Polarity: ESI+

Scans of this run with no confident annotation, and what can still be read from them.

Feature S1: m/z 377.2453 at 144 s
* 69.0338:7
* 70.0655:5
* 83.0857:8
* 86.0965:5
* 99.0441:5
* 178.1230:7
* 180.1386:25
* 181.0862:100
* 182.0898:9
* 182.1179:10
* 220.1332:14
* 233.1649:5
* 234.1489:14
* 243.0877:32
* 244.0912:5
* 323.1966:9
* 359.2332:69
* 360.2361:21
Best ion formula, uncertain: C21H33N2O4+. This scan alone may not settle the call.
Peaks: 359.2332: C21H31N2O3+ (H2O lost); 323.1966: C17H27N2O4+ (C4H6 lost); 234.1489: C14H20NO2+; 233.1649: C14H21N2O+; 220.1332: C13H18NO2+; 182.1179: C10H16NO2+; 181.0862: C10H13O3+; 180.1386: C11H18NO+; 178.1230: C11H16NO+; 99.0441: C5H7O2+; 86.0965: C5H12N+; 83.0857: C6H11+; 70.0655: C4H8N+; 69.0338: C4H5O+

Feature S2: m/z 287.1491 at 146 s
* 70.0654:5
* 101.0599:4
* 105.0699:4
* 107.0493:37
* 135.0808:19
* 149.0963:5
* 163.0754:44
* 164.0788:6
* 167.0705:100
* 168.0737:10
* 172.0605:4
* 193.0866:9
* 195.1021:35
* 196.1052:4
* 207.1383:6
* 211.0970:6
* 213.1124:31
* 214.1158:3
Likely formula C14H22O6 ([M+H]+, ion C14H23O6+).
Ranked candidates for C14H22O6 [M+H]+: 0.14 COc1cc(CCCO)cc(OC)c1OC(CO)CO; 0.86 not listed
Peaks: 213.1124: C11H17O4+ (C3H6O2 lost); 211.0970: C11H15O4+ (C3H8O2 lost); 207.1383: C13H19O2+ (CH4O4 lost); 195.1021: C11H15O3+ (C3H8O3 lost); 193.0866: C11H13O3+ (C3H10O3 lost); 167.0705: C9H11O3+; 149.0963: C10H13O+; 135.0808: C9H11O+; 107.0493: C7H7O+

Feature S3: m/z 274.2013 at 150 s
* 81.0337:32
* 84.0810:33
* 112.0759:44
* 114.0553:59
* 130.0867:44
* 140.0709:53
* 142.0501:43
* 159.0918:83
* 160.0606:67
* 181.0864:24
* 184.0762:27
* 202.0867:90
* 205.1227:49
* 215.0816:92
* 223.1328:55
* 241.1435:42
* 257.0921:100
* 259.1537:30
The ion is C14H28NO4+. This scan alone may not settle the call. Much of the strong signal is not assigned to this ion.

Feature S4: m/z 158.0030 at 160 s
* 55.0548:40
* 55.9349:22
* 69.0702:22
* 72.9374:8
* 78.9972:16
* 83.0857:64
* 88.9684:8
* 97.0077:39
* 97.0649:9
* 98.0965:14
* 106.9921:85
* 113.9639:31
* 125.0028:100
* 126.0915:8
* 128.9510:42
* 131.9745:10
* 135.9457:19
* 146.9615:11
Unassigned.

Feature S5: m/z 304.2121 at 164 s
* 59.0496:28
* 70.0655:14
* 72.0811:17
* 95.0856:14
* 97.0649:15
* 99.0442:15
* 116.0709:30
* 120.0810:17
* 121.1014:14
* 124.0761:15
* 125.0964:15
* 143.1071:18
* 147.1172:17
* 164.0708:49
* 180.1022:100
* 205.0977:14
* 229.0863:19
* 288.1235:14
Best ion formula, uncertain: C15H30NO5+. This scan alone may not settle the call.
Peaks: 164.0708: C9H10NO2+; 147.1172: C11H15+; 143.1071: C8H15O2+; 125.0964: C8H13O+; 121.1014: C9H13+; 99.0442: C5H7O2+; 97.0649: C6H9O+; 95.0856: C7H11+; 59.0496: C3H7O+

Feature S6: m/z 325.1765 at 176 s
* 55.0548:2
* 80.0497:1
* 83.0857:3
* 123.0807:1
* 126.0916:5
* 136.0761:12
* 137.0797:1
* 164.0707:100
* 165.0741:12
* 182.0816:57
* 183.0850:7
Best ion formula, uncertain: C16H25N2O5+. Another ion of the same compound would help confirm this.
Peaks: 182.0816: C9H12NO3+; 164.0707: C9H10NO2+; 136.0761: C8H10NO+; 126.0916: C7H12NO+

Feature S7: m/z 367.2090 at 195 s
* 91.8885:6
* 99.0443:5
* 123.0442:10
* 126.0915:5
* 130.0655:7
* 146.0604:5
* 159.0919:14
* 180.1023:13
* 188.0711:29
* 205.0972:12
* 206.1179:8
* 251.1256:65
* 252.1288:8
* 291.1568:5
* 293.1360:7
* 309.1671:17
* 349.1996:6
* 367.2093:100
Best ion formula, uncertain: C18H32NaO6+. This scan alone may not settle the call.
Peaks: 367.2093: C18H32NaO6+ precursor; 349.1996: C18H30NaO5+ (H2O lost); 309.1671: C15H26NaO5+ (C3H6O lost); 293.1360: C14H22NaO5+ (C4H10O lost); 291.1568: C15H24NaO4+ (C3H8O2 lost); 251.1256: C12H20NaO4+; 123.0442: C7H7O2+; 99.0443: C5H7O2+

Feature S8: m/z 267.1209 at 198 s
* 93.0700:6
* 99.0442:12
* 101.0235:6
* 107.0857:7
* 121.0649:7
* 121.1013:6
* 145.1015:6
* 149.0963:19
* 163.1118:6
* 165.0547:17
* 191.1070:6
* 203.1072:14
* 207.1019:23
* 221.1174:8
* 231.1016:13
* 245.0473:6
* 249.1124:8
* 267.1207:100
Fragments with one fitting formula: 163.1118 C11H15O+, 149.0963 C10H13O+, 121.1013 C9H13+, 121.0649 C8H9O+, 107.0857 C8H11+, 101.0235 C4H5O3+, 99.0442 C5H7O2+, 93.0700 C7H9+.

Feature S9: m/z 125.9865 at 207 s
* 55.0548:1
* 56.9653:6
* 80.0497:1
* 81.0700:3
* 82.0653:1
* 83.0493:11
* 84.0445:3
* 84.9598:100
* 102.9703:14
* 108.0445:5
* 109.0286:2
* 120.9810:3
Probably not a sample metabolite as such: calcium adduct ion, CaC3H4NO2+.

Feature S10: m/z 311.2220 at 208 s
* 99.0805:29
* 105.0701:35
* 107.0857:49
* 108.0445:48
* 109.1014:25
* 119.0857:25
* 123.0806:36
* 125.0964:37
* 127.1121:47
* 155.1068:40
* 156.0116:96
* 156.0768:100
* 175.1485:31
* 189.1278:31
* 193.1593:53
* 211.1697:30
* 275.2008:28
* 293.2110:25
The ion is C18H31O4+.
Peaks: 293.2110: C18H29O3+ (H2O lost); 275.2008: C18H27O2+ (2 H2O lost); 211.1697: C13H23O2+; 193.1593: C13H21O+; 175.1485: C13H19+; 155.1068: C9H15O2+; 127.1121: C8H15O+; 125.0964: C8H13O+; 123.0806: C8H11O+; 119.0857: C9H11+; 109.1014: C8H13+; 107.0857: C8H11+; 105.0701: C8H9+; 99.0805: C6H11O+

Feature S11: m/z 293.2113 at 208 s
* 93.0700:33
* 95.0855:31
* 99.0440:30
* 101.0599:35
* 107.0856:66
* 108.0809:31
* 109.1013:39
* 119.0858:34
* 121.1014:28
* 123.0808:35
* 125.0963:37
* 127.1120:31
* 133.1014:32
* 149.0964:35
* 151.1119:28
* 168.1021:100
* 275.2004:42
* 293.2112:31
The ion is C18H29O3+. Class: Fatty Acyls.
Peaks: 293.2112: C18H29O3+ precursor; 275.2004: C18H27O2+ (H2O lost); 151.1119: C10H15O+; 149.0964: C10H13O+; 133.1014: C10H13+; 127.1120: C8H15O+; 125.0963: C8H13O+; 123.0808: C8H11O+; 121.1014: C9H13+; 119.0858: C9H11+; 109.1013: C8H13+; 107.0856: C8H11+; 101.0599: C5H9O2+; 99.0440: C5H7O2+; 95.0855: C7H11+; 93.0700: C7H9+

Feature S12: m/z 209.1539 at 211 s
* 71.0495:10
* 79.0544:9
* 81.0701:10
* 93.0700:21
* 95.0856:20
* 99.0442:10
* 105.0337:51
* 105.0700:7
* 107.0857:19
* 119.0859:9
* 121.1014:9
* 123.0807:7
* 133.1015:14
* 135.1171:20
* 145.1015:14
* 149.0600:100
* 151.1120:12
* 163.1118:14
Likely formula C13H20O2 ([M+H]+, ion C13H21O2+).
Ranked candidates for C13H20O2 [M+H]+: 0.12 CC(=O)C=CC12OC1(C)CCCC2(C)C; 0.06 CC1=CC(=O)CC(C)(C)C1C=CC(C)O; 0.82 not listed
Peaks: 163.1118: C11H15O+ (C2H6O lost); 151.1120: C10H15O+ (C3H6O lost); 145.1015: C11H13+ (C2H8O2 lost); 135.1171: C10H15+ (C3H6O2 lost); 133.1015: C10H13+ (C3H8O2 lost); 123.0807: C8H11O+ (C5H10O lost); 121.1014: C9H13+ (C4H8O2 lost); 119.0859: C9H11+ (C4H10O2 lost); 107.0857: C8H11+; 105.0700: C8H9+; 105.0337: C7H5O+; 99.0442: C5H7O2+; 95.0856: C7H11+; 93.0700: C7H9+; 81.0701: C6H9+; 79.0544: C6H7+; 71.0495: C4H7O+

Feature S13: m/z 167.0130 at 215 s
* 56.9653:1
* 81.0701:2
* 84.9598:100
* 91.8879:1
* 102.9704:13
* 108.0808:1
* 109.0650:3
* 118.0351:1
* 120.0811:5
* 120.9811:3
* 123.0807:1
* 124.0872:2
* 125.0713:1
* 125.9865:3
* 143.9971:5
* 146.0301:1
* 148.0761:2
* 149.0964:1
Reads as inorganic or metal-containing ion.

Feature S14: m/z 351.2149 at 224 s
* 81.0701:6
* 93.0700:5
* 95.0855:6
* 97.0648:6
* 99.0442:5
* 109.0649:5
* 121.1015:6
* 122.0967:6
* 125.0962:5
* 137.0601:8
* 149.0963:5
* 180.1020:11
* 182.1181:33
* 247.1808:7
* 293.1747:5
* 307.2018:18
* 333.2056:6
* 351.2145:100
Likely formula C18H32O5 ([M+Na]+, ion C18H32NaO5+). Another ion of the same compound would help confirm this.
Peaks: 351.2145: C18H32NaO5+ precursor; 149.0963: C10H13O+; 137.0601: C8H9O2+; 125.0962: C8H13O+; 121.1015: C9H13+; 109.0649: C7H9O+; 99.0442: C5H7O2+; 97.0648: C6H9O+; 95.0855: C7H11+; 93.0700: C7H9+; 81.0701: C6H9+

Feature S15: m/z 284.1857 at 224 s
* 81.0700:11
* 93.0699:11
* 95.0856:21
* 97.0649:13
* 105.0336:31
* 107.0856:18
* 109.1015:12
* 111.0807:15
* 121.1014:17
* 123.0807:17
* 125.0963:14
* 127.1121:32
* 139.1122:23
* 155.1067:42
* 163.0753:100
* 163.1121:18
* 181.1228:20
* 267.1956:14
Likely formula C15H22O4 ([M+NH4]+, ion C15H26NO4+). Class: Benzene and substituted derivatives.
Peaks: 181.1228: C11H17O2+; 163.1121: C11H15O+; 155.1067: C9H15O2+; 139.1122: C9H15O+; 127.1121: C8H15O+; 125.0963: C8H13O+; 123.0807: C8H11O+; 121.1014: C9H13+; 111.0807: C7H11O+; 109.1015: C8H13+; 107.0856: C8H11+; 105.0336: C7H5O+; 97.0649: C6H9O+; 95.0856: C7H11+; 93.0699: C7H9+; 81.0700: C6H9+

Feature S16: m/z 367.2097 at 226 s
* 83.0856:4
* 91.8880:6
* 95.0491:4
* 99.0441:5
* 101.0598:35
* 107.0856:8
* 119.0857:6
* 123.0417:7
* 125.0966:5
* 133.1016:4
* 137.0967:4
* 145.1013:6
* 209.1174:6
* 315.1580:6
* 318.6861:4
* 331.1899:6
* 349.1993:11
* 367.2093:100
Best ion formula, uncertain: C18H32NaO6+.
Peaks: 367.2093: C18H32NaO6+ precursor; 349.1993: C18H30NaO5+ (H2O lost); 209.1174: C12H17O3+; 145.1013: C11H13+; 137.0967: C9H13O+; 133.1016: C10H13+; 125.0966: C8H13O+; 123.0417: C5H8NaO2+; 119.0857: C9H11+; 107.0856: C8H11+; 101.0598: C5H9O2+; 99.0441: C5H7O2+; 95.0491: C6H7O+; 83.0856: C6H11+

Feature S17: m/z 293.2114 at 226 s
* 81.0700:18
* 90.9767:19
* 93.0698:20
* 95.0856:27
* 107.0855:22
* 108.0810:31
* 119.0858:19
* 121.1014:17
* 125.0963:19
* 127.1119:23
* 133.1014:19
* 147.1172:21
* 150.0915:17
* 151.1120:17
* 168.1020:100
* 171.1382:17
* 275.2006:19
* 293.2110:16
Likely formula C18H28O3 ([M+H]+, ion C18H29O3+).
Peaks: 293.2110: C18H29O3+ precursor; 275.2006: C18H27O2+ (H2O lost); 171.1382: C10H19O2+; 151.1120: C10H15O+; 147.1172: C11H15+; 133.1014: C10H13+; 127.1119: C8H15O+; 125.0963: C8H13O+; 121.1014: C9H13+; 119.0858: C9H11+; 107.0855: C8H11+; 95.0856: C7H11+; 93.0698: C7H9+; 81.0700: C6H9+

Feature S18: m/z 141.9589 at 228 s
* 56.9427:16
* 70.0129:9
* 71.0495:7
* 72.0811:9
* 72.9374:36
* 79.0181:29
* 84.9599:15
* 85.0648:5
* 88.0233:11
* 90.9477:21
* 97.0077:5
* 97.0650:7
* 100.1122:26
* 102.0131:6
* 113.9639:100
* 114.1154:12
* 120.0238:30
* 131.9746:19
Probably not a sample metabolite as such: iron adduct ion, FeC3H4NO2+.

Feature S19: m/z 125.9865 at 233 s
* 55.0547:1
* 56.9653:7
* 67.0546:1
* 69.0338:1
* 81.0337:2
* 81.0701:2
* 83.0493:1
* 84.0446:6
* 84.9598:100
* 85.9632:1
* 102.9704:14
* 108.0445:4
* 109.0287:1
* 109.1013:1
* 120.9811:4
Probably not a sample metabolite as such: calcium adduct ion, CaC3H4NO2+.

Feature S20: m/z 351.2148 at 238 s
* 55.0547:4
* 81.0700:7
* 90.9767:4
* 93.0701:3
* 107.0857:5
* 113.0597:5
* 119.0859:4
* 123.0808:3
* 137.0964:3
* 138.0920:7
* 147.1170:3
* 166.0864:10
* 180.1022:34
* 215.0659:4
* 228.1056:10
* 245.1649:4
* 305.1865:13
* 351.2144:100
Best ion formula, uncertain: C18H32NaO5+. Another ion of the same compound would help confirm this.

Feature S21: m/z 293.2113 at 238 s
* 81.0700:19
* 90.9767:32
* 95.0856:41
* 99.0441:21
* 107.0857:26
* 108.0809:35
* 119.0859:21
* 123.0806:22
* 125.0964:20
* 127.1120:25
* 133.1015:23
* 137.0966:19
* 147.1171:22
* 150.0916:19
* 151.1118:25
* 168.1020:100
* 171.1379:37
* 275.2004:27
Likely formula C18H28O3 ([M+H]+, ion C18H29O3+).
Peaks: 275.2004: C18H27O2+ (H2O lost); 171.1379: C10H19O2+; 151.1118: C10H15O+; 147.1171: C11H15+; 137.0966: C9H13O+; 133.1015: C10H13+; 127.1120: C8H15O+; 125.0964: C8H13O+; 123.0806: C8H11O+; 119.0859: C9H11+; 107.0857: C8H11+; 99.0441: C5H7O2+; 95.0856: C7H11+; 81.0700: C6H9+

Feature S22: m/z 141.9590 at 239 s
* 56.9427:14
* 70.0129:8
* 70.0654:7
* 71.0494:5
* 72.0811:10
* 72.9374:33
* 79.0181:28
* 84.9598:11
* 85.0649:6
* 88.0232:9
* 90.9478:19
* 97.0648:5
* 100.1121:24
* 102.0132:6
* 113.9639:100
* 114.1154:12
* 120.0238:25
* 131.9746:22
Probably not a sample metabolite as such: iron adduct ion, FeC3H4NO2+.

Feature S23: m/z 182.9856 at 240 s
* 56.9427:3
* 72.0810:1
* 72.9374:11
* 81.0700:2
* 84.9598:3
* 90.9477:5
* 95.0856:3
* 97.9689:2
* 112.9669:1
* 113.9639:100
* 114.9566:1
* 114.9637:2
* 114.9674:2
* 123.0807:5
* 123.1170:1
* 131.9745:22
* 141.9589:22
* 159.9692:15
Reads as inorganic or metal-containing ion.

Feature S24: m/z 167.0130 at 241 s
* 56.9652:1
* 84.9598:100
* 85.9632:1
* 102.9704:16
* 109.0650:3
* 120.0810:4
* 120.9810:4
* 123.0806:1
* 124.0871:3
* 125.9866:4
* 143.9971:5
Reads as inorganic or metal-containing ion.

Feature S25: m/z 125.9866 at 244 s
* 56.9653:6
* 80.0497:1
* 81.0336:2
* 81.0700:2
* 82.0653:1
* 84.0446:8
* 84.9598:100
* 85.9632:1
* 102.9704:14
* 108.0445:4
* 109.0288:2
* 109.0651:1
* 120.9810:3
Probably not a sample metabolite as such: calcium adduct ion, CaC3H4NO2+.
